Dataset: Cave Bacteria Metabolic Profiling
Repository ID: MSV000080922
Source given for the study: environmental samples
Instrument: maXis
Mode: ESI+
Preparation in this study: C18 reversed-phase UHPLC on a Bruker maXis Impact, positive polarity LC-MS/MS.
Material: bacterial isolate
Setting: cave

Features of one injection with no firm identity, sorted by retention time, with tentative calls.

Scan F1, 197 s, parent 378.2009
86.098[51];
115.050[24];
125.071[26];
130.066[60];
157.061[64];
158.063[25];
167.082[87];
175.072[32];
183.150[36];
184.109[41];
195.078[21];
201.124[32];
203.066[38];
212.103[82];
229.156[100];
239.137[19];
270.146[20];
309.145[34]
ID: Probably not a sample metabolite as such: magnesium adduct ion, MgC18H30N2O5+.

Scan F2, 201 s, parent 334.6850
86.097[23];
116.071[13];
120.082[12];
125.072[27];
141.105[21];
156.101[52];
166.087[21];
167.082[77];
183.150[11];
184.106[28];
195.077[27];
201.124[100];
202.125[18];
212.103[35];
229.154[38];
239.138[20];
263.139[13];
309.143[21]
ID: Fragments with one fitting formula: 116.071 C5H10NO2+, 86.097 C5H12N+. Often a marker: 86.097 (leucine or isoleucine immonium); isomers are possible. Formula: undetermined. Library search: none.

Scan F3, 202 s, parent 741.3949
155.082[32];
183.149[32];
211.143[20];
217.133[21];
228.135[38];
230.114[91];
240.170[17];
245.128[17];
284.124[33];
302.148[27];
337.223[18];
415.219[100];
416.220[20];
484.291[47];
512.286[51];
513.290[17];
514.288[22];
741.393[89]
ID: Ion C36H53N8O9+, likely [M+H]+ of C36H52N8O9; structure open. A better scan would help confirm this.
Ranked candidates for C36H52N8O9 [M+H]+: 51% CCC(C)C(NC(=O)C1CCCN1C(=O)CNC(=O)C1CCCN1C(=O)C(N)Cc1ccccc1)C(=O)N1CCCC1C(=O)NC(CC(N)=O)C(=O)O; 49% none of these
Annotated peaks: m/z 155.082 C7H11N2O2+; m/z 183.149 C10H19N2O+; m/z 217.133 C13H17N2O+; m/z 228.135 C10H18N3O3+; m/z 240.170 C12H22N3O2+; m/z 741.393 C36H53N8O9+ (precursor)

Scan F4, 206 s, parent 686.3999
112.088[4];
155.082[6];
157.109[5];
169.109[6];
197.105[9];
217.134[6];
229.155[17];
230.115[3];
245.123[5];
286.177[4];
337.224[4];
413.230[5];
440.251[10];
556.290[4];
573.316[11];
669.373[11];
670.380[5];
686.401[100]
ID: [M+H]+ of C33H51N9O7; a weak lead is CCC(C)C(NC(=O)C1CCCN1C(=O)C(Cc1ccccc1)NC(=O)C1CCCN1C(=O)CNC(=O)C(N)CCCNC(=N)N)C(=O)O or something close to it.
Ranked candidates for C33H51N9O7 [M+H]+: 36% CCC(C)C(NC(=O)C1CCCN1C(=O)C(Cc1ccccc1)NC(=O)C1CCCN1C(=O)CNC(=O)C(N)CCCNC(=N)N)C(=O)O; 64% none of these
Annotated peaks: m/z 112.088 C5H10N3+; m/z 155.082 C7H11N2O2+; m/z 157.109 C6H13N4O+; m/z 169.109 C7H13N4O+; m/z 217.134 C13H17N2O+; m/z 229.155 C11H21N2O3+; m/z 669.373 C33H49N8O7+ (loss of NH3); m/z 686.401 C33H52N9O7+ (precursor)

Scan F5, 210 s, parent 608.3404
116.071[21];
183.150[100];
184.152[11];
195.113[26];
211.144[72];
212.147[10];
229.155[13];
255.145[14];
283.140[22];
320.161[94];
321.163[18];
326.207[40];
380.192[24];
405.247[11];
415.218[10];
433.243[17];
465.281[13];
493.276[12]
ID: Ion C28H46N7O8+, likely [M+H]+ of C28H45N7O8; structure open.
Annotated peaks: m/z 116.071 C5H10NO2+; m/z 183.150 C10H19N2O+; m/z 195.113 C10H15N2O2+; m/z 211.144 C11H19N2O2+; m/z 229.155 C11H21N2O3+

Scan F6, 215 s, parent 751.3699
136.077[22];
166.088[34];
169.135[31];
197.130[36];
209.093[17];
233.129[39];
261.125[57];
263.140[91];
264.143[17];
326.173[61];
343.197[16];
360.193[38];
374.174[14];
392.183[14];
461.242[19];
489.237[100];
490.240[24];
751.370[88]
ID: Likely CC(C)C(NC(=O)C1CCCN1C(=O)C(N)Cc1ccc(O)cc1)C(=O)NC(CCC(=O)O)C(=O)N1CCCC1C(=O)NC(Cc1ccccc1)C(=O)O or a close isomer (C38H50N6O10, [M+H]+).
Ranked candidates for C38H50N6O10 [M+H]+: 75% CC(C)C(NC(=O)C1CCCN1C(=O)C(N)Cc1ccc(O)cc1)C(=O)NC(CCC(=O)O)C(=O)N1CCCC1C(=O)NC(Cc1ccccc1)C(=O)O; 25% none of these
Annotated peaks: m/z 136.077 C8H10NO+; m/z 166.088 C9H12NO2+; m/z 169.135 C9H17N2O+; m/z 209.093 C10H13N2O3+; m/z 233.129 C13H17N2O2+; m/z 751.370 C38H51N6O10+ (precursor)

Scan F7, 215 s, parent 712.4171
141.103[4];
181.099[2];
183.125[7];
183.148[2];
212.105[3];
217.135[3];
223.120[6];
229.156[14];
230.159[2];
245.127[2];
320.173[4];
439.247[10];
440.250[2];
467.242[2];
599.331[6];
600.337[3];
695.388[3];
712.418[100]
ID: Tentative composition C35H54N9O7+.
Annotated peaks: m/z 141.103 C7H13N2O+; m/z 183.125 C8H15N4O+; m/z 217.135 C13H17N2O+; m/z 695.388 C35H51N8O7+ (loss of NH3); m/z 712.418 C35H54N9O7+ (precursor)

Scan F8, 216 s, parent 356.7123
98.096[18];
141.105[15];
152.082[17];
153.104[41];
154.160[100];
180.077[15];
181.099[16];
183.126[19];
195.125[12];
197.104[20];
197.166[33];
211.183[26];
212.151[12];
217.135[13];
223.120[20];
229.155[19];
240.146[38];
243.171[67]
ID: Fragments with one fitting formula: 154.160 C10H20N+, 153.104 C8H13N2O+, 98.096 C6H12N+. Formula: undetermined. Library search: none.

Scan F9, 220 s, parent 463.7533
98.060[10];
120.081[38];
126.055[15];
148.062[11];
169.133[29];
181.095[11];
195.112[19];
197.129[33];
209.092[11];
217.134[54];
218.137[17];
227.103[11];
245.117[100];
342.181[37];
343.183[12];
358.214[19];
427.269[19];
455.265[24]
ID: Formula: undetermined. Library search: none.

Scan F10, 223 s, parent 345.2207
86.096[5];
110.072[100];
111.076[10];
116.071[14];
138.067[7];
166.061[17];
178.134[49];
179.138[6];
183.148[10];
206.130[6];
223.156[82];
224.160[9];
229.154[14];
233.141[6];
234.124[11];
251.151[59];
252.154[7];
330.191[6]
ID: Probably not a sample metabolite as such: magnesium adduct ion, MgC13H34N2O5Na+.

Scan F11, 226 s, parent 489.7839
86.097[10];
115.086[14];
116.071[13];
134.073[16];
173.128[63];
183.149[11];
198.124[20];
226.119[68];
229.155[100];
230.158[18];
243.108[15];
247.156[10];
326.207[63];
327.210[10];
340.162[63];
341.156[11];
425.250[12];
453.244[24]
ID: Fragments with one fitting formula: 116.071 C5H10NO2+, 115.086 C5H11N2O+, 86.097 C5H12N+. Formula: undetermined. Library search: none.

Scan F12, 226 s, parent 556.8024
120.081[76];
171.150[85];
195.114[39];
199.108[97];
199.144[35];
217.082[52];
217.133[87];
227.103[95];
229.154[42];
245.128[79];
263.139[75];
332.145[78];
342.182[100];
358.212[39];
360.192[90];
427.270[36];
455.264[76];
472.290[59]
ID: Formula: undetermined. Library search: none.

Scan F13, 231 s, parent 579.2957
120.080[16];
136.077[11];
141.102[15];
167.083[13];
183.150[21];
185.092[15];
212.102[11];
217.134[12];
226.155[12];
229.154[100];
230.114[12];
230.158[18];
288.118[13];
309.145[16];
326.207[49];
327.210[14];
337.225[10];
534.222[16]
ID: Formula: undetermined. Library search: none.

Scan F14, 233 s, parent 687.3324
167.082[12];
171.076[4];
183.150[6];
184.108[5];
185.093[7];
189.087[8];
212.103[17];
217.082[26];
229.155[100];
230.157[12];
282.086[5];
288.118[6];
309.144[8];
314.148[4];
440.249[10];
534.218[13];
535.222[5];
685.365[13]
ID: Formula: undetermined. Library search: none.

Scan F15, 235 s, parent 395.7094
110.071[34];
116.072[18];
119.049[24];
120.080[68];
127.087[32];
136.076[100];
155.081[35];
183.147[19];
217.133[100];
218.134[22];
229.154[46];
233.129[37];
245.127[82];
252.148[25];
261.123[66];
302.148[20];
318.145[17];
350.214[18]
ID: Fragments with one fitting formula: 116.072 C5H10NO2+. Formula: undetermined. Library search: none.

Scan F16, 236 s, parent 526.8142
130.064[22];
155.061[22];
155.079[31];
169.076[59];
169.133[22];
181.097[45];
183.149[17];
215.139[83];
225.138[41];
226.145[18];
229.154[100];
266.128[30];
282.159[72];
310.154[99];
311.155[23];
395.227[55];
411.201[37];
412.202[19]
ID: Formula: undetermined. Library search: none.

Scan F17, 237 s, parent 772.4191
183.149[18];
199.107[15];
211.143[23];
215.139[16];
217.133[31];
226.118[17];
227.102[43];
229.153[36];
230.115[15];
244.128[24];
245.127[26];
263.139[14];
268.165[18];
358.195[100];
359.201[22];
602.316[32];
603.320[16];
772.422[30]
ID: Formula: undetermined. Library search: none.

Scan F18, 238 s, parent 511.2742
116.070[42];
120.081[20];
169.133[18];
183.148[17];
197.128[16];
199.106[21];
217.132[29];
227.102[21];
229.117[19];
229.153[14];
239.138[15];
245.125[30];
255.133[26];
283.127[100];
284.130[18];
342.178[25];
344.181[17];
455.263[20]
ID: Ion C24H39N4O8+, likely [M+H]+ of C24H38N4O8; structure open. A better scan would help confirm this.
Annotated peaks: m/z 116.070 C5H10NO2+; m/z 120.081 C8H10N+; m/z 169.133 C9H17N2O+; m/z 183.148 C10H19N2O+; m/z 197.128 C10H17N2O2+; m/z 199.106 C9H15N2O3+; m/z 217.132 C13H17N2O+; m/z 227.102 C10H15N2O4+; m/z 229.117 C10H17N2O4+; m/z 229.153 C11H21N2O3+; m/z 239.138 C12H19N2O3+; m/z 245.125 C9H17N4O4+; m/z 255.133 C12H19N2O4+; m/z 344.181 C15H26N3O6+

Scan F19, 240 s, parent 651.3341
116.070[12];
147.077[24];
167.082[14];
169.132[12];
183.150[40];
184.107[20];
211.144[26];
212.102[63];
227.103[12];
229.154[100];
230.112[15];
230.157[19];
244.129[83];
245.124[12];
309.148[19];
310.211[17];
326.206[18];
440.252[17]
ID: Ion C30H47N6O10+, likely [M+H]+ of C30H46N6O10; structure open. A better scan would help confirm this.
Annotated peaks: m/z 116.070 C5H10NO2+; m/z 147.077 C5H11N2O3+; m/z 167.082 C8H11N2O2+; m/z 183.150 C10H19N2O+; m/z 184.107 C8H14N3O2+; m/z 211.144 C11H19N2O2+; m/z 212.102 C9H14N3O3+; m/z 229.154 C11H21N2O3+; m/z 244.129 C10H18N3O4+; m/z 245.124 C9H17N4O4+

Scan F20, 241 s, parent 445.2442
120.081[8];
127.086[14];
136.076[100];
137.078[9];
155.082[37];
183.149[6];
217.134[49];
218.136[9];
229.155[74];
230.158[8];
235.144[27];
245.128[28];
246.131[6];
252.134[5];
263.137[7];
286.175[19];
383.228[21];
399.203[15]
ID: Losses from the precursor: C2H6O to 399.203. Ranked ion formulas (unconfirmed): C23H33N4O5+ (97% of fragment height). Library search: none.

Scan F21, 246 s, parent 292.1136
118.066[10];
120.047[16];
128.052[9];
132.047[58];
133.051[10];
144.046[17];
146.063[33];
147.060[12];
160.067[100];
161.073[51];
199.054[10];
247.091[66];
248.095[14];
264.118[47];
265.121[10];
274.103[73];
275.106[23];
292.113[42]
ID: Losses from the precursor: H2O to 274.103, CO to 264.118, CH3NO to 247.091. Ranked ion formulas (unconfirmed): C14H18N3O2S+ (94% of fragment height). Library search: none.

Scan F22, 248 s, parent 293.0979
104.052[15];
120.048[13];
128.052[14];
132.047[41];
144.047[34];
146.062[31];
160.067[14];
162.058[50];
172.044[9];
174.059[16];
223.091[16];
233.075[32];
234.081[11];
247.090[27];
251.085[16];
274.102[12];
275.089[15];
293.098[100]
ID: Losses from the precursor: H2O to 275.089, C2H2O to 251.085, CH2O2 to 247.090, C2H4O2 to 233.075. Ranked ion formulas (unconfirmed): C14H17N2O3S+ (91% of fragment height). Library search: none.

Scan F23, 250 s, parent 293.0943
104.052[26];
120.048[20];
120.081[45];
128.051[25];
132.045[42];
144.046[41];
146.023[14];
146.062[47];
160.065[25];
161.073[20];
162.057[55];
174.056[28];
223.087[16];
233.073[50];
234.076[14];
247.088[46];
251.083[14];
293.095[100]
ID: Ion C17H13N2O3+, likely [M+H]+ of C17H12N2O3; structure open. A better scan would help confirm this.
Ranked candidates: 15% O=C1CC2(O)c3ccccc3N3C(=O)c4ccccc4N1C32 as [M+H]+; 6% 2-[(2,5-dioxo-1-phenylpyrrolidin-3-yl)amino]benzoic acid, O=C(O)c1ccccc1NC1CC(=O)N(c2ccccc2)C1=O as [M+H-H2O]+; 3% 3-(1,2-benzoxazol-3-yl)-1-phenylpyrrolidine-2,5-dione, O=C1CC(c2noc3ccccc23)C(=O)N1c1ccccc1 as [M+H]+; 76% none of these
Annotated peaks: m/z 128.051 C9H6N+; m/z 132.045 C8H6NO+; m/z 146.062 C9H8NO+; m/z 161.073 C9H9N2O+; m/z 162.057 C9H8NO2+; m/z 174.056 C10H8NO2+; m/z 223.087 C14H11N2O+ (loss of C3H2O2); m/z 233.073 C15H9N2O+ (loss of C2H4O2); m/z 247.088 C16H11N2O+ (loss of CH2O2); m/z 251.083 C15H11N2O2+ (loss of C2H2O); m/z 293.095 C17H13N2O3+ (precursor)

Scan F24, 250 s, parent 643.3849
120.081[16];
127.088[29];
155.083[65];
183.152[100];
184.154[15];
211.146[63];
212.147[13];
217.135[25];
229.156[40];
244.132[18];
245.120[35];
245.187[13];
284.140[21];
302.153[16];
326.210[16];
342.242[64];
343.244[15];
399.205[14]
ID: Composition C33H51N6O7+; not identified further. Class: Polypeptides.
Annotated peaks: m/z 120.081 C8H10N+; m/z 127.088 C6H11N2O+; m/z 155.083 C7H11N2O2+; m/z 217.135 C13H17N2O+; m/z 245.187 C12H25N2O3+; m/z 399.205 C21H27N4O4+

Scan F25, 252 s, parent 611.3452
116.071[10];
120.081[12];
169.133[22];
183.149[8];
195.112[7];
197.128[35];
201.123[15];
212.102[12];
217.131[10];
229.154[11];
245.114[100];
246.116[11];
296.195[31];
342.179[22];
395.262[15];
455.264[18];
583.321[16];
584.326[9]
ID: Fragments with one fitting formula: 116.071 C5H10NO2+. Formula: undetermined. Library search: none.
